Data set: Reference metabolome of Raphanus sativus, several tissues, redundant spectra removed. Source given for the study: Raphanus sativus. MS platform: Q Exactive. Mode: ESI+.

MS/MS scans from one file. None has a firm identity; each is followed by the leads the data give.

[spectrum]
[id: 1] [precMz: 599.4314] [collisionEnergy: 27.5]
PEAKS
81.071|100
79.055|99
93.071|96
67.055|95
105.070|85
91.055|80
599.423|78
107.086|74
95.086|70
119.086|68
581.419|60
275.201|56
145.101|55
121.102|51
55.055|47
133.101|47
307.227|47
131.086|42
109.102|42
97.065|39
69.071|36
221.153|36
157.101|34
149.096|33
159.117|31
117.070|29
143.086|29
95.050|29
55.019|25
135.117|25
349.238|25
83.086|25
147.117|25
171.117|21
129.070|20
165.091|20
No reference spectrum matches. Formula: undetermined. Low-mass fragments fit 107.086 C8H11+, 105.070 C8H9+, 95.086 C7H11+, 93.071 C7H9+, 91.055 C7H7+. Commonly read as 91.055 (benzyl or tropylium), though other structures fit.

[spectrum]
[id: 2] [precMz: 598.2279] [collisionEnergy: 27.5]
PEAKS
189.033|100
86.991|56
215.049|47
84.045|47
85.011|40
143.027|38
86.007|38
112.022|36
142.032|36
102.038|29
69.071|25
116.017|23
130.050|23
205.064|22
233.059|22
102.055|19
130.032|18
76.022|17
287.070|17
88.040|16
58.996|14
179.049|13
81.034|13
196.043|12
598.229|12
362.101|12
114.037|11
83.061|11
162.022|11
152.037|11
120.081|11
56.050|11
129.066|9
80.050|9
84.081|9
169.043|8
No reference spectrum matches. Formula: undetermined. Low-mass fragments fit 130.050 C5H8NO3+, 102.055 C4H8NO2+, 88.040 C3H6NO2+, 84.045 C4H6NO+, 83.061 C4H7N2+. Commonly read as 84.045 (glutamate or glutamine fragment), though other structures fit.

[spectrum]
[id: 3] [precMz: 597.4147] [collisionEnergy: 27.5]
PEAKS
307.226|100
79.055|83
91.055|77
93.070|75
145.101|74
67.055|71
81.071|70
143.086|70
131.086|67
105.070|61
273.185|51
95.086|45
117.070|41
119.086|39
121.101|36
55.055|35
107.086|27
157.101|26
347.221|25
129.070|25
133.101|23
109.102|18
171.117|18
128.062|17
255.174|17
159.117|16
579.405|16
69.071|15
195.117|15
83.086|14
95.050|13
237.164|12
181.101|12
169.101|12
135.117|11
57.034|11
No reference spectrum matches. Formula: undetermined. Mass differences fit H2O to 579.405. Low-mass fragments fit 145.101 C11H13+, 143.086 C11H11+, 93.070 C7H9+, 91.055 C7H7+, 81.071 C6H9+. Commonly read as 91.055 (benzyl or tropylium), though other structures fit.
